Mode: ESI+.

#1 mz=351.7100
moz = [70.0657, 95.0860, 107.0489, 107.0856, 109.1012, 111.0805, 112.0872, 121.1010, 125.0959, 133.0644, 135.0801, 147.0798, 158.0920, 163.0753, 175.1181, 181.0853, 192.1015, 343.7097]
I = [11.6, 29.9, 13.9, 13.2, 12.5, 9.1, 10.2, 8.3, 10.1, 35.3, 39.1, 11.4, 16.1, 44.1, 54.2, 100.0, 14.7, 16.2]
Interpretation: By mass alone: 121.1010 C9H13+, 112.0872 C5H10N3+, 109.1012 C8H13+, 107.0856 C8H11+, 95.0860 C7H11+, 70.0657 C4H8N+. tR 684 s.

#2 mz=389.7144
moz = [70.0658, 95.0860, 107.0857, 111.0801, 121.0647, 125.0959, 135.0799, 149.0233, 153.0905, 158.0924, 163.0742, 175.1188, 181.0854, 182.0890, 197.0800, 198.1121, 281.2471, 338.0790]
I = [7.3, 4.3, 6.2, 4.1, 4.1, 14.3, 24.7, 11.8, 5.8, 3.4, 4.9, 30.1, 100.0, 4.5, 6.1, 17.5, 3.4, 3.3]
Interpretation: By mass alone: 107.0857 C8H11+, 70.0658 C4H8N+. tR 684 s.

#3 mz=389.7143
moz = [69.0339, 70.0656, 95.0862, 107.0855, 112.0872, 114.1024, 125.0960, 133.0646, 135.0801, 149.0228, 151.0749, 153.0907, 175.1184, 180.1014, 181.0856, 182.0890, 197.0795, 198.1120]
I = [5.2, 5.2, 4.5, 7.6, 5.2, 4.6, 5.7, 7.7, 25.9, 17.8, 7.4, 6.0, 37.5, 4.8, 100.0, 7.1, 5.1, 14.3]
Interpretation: By mass alone: 112.0872 C5H10N3+, 107.0855 C8H11+, 70.0656 C4H8N+, 69.0339 C4H5O+. tR 685 s.

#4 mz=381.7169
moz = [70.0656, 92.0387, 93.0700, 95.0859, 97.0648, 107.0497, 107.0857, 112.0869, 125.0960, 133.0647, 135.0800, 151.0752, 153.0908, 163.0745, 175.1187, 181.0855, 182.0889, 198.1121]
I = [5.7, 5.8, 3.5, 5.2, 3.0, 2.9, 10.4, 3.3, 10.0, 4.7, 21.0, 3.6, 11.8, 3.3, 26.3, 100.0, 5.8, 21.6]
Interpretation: By mass alone: 107.0857 C8H11+, 95.0859 C7H11+, 70.0656 C4H8N+. tR 685 s.

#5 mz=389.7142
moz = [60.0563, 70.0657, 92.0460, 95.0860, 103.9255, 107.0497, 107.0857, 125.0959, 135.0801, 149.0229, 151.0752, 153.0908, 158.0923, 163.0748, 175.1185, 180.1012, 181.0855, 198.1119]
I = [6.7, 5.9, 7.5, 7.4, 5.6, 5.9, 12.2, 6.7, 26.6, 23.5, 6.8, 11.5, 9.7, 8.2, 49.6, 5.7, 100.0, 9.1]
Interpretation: By mass alone: 158.0923 C6H12N3O2+, 107.0857 C8H11+, 107.0497 C7H7O+, 95.0860 C7H11+, 70.0657 C4H8N+. tR 686 s.

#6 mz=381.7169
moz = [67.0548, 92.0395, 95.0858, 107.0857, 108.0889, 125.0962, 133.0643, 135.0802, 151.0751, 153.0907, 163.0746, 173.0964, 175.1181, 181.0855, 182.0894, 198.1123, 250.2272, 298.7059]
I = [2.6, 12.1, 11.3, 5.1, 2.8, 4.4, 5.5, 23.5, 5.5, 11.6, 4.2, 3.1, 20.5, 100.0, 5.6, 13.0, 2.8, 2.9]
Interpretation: By mass alone: 107.0857 C8H11+, 95.0858 C7H11+. tR 686 s.

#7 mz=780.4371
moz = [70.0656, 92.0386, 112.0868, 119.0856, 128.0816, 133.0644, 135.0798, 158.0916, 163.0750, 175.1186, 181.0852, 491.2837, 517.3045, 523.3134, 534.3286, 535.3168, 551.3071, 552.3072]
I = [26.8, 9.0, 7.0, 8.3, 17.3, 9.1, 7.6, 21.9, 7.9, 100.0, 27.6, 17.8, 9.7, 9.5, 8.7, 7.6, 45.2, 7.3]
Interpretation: [M+H]+ of C38H61N5O12; a weak lead is 13-des-O-methylonnamide A, C=C1CC(OC)(C(O)C(=O)NC2OCOC3C2OC(CC(O)CCCC=CC=CC=CC(=O)NC(CCCNC(=N)N)C(=O)O)C(C)(C)C3O)OC(C)C1C or something close to it. Likely class: Carboxylic acids and derivatives. Estimated probability 0.52. tR 686 s.
Peaks:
  m/z 70.0656 C4H8N+
  m/z 112.0868 C5H10N3+
  m/z 119.0856 C9H11+
  m/z 128.0816 C5H10N3O+
  m/z 133.0644 C9H9O+
  m/z 163.0750 C10H11O2+
  m/z 175.1186 C6H15N4O2+
  m/z 181.0852 C8H11N3O2+•
  m/z 491.2837 C19H43N2O12+
Candidates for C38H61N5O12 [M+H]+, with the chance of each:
  13-des-O-methylonnamide A, C=C1CC(OC)(C(O)C(=O)NC2OCOC3C2OC(CC(O)CCCC=CC=CC=CC(=O)NC(CCCNC(=N)N)C(=O)O)C(C)(C)C3O)OC(C)C1C (18%)
  icadamide C, C=C1CC(OC)(C(O)C(=O)NC2OCOC3C2OC(CC(C=CCC=CC=CC(=O)NC(CCCNC(=N)N)C(=O)O)OC)C(C)(C)C3OC)OC(C)C1C (15%)
  pseudoonnamide A, C=C1CC(O)(C(O)C(=O)NC2OCOC3C2OC(CC(O)CCCC=CC=CC=CC(=O)NC(CCCNC(=N)N)C(=O)O)C(C)(C)C3OC)OC(C)C1C (7%)
  other (60%)

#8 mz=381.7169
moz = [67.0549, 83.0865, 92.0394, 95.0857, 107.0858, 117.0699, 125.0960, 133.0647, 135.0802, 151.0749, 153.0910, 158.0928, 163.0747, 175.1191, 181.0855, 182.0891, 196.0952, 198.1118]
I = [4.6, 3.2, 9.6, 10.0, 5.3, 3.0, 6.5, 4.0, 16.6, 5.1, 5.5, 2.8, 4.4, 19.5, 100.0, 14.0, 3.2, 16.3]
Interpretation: By mass alone: 107.0858 C8H11+, 95.0857 C7H11+. tR 687 s.

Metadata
Acquired on: Q Exactive
Preparation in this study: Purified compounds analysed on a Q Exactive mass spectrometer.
Run type: standard
Method: Q Exactive
Dataset: Theonella swinhoei standards
